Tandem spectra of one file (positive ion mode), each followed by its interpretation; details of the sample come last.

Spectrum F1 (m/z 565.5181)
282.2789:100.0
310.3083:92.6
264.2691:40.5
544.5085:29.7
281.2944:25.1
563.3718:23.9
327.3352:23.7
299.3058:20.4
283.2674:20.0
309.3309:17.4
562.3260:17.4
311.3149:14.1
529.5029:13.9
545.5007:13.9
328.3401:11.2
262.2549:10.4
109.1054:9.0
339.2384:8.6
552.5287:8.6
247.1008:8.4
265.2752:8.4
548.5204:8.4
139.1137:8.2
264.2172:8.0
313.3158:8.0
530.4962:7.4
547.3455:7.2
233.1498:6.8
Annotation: Ion formula C36H69O4+; adduct and structure open. This scan alone may not settle the call. Some main peaks are unassigned, so the spectrum may be mixed. It comes off at 573 s.

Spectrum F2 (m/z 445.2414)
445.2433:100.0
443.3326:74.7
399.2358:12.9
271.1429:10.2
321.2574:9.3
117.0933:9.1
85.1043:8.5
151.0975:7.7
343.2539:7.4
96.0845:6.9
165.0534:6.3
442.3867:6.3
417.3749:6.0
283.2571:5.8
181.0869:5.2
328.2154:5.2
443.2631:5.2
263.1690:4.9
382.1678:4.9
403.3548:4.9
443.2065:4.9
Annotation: Losses from the precursor: CH2O2 to 399.2358. By mass alone: 151.0975 C7H11N4+. No formula scored well. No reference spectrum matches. It comes off at 574 s.

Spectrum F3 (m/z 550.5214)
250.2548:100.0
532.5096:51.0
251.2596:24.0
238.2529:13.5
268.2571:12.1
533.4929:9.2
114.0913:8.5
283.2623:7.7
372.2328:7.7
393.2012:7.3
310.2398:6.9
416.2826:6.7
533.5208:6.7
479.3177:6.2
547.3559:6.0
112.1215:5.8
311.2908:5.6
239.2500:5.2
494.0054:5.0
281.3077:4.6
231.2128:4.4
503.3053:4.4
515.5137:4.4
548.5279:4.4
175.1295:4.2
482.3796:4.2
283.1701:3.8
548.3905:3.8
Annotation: Ion formula probably C35H68NO3+. It comes off at 576 s.

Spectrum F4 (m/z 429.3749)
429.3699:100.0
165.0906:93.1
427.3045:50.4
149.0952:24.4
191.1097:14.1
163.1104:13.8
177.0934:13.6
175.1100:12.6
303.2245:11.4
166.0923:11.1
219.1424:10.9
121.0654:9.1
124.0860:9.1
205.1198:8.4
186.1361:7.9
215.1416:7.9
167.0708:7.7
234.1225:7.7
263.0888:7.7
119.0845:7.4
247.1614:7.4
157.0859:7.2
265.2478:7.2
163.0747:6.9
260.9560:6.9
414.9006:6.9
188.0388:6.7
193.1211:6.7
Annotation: By mass alone: 167.0708 C9H11O3+, 157.0859 C8H13O3+, 121.0654 C8H9O+. No formula scored well. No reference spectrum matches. It comes off at 578 s.

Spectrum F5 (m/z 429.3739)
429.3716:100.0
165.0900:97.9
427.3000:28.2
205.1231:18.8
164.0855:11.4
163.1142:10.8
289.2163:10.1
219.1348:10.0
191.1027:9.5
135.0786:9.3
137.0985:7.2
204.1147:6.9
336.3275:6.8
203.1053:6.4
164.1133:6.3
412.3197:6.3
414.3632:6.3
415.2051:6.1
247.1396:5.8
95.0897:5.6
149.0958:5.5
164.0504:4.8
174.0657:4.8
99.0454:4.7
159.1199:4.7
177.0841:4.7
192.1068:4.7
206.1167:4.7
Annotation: Ion formula C29H49O2+; adduct and structure open. This scan alone may not settle the call. It comes off at 579 s.

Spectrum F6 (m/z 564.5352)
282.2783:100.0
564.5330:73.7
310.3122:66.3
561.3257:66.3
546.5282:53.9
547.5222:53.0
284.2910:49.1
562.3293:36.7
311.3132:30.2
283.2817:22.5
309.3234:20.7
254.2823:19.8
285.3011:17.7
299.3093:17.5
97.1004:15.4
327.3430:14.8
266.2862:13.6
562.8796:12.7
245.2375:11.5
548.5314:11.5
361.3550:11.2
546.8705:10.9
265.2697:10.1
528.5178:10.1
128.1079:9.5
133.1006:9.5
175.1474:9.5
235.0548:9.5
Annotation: A weak lead: Cer 36:2;O2, C36H69NO3, [M+H]+. It comes off at 579 s.

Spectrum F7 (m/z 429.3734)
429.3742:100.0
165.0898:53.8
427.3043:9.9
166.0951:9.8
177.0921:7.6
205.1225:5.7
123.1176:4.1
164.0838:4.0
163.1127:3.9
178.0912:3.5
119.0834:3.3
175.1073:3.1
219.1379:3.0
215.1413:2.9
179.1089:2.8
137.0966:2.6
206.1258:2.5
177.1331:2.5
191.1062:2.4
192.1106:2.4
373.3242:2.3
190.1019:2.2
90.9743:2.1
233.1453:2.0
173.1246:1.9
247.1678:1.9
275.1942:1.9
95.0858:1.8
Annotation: Ion formula C29H49O2+; adduct and structure open. It comes off at 580 s.

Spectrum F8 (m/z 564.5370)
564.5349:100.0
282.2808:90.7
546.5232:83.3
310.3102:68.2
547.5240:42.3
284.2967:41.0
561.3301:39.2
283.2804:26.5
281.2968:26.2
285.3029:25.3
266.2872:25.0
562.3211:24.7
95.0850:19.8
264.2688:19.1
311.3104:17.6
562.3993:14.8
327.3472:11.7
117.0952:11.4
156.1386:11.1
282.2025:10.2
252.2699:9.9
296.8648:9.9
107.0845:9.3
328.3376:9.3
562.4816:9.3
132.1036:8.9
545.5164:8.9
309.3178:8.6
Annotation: Ion formula probably C36H70NO3+. It comes off at 580 s.

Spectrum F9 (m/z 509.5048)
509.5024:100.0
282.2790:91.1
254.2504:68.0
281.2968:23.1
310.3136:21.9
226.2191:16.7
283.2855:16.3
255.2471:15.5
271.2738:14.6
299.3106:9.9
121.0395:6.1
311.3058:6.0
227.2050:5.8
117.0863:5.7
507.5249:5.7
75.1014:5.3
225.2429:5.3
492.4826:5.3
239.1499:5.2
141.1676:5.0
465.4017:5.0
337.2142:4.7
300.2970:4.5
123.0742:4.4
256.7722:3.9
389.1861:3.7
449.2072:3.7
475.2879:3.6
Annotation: Ion formula probably C32H65N2O2+. This scan alone may not settle the call. It comes off at 581 s.

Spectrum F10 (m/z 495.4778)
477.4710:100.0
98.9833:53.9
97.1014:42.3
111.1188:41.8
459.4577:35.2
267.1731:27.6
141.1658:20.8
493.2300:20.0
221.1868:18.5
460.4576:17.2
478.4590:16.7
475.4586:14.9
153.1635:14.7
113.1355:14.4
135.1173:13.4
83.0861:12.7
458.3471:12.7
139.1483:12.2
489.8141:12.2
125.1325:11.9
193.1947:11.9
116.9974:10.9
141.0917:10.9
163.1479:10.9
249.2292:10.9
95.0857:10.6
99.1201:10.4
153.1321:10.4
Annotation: Ion formula probably C32H63O3+. It comes off at 583 s.

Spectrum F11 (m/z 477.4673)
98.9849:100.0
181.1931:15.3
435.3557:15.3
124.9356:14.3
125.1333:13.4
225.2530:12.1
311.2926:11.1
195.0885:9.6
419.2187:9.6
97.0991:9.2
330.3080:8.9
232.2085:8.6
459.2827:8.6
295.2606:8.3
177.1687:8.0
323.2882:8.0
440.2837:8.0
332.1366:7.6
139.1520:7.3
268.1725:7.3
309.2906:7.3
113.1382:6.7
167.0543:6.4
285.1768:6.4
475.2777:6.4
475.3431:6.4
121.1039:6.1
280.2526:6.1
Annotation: Ion formula probably C32H61O2+. Another ion of the same compound would help confirm this. Some main peaks are unassigned, so the spectrum may be mixed. It comes off at 583 s.

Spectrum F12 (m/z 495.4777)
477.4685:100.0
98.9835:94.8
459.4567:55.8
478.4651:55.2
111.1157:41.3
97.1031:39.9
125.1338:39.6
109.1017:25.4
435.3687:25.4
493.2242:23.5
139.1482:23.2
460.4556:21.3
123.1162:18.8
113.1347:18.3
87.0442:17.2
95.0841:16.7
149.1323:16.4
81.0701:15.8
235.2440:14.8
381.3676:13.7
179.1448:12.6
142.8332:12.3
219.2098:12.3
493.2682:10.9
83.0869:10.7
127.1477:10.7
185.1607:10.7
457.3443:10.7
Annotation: A weak lead: FA 32:1;O, C32H62O3, [M+H]+. It comes off at 585 s.

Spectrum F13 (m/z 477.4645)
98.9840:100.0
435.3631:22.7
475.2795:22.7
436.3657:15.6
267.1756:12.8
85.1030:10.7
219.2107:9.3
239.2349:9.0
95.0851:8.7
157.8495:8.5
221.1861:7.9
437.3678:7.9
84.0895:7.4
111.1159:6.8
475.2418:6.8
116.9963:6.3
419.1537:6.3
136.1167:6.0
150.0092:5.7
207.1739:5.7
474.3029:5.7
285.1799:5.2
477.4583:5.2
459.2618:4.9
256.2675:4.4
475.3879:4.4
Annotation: Ion formula probably C32H61O2+. Another ion of the same compound would help confirm this. Some main peaks are unassigned, so the spectrum may be mixed. It comes off at 585 s.

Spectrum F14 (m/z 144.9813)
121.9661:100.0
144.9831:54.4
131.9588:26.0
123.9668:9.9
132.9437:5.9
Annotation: Likely inorganic or metal-containing ion. It comes off at 586 s.

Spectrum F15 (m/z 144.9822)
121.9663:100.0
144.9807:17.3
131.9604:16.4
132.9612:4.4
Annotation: Ion formula probably C2H7ClO3P+. This scan alone may not settle the call. Some main peaks are unassigned, so the spectrum may be mixed. It comes off at 590 s.

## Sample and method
Source: Homo sapiens
Instrument: maXis impact HD
Run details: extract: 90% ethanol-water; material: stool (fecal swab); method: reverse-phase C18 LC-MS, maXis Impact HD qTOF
Project: American Gut Phase 1 - Metabolomics
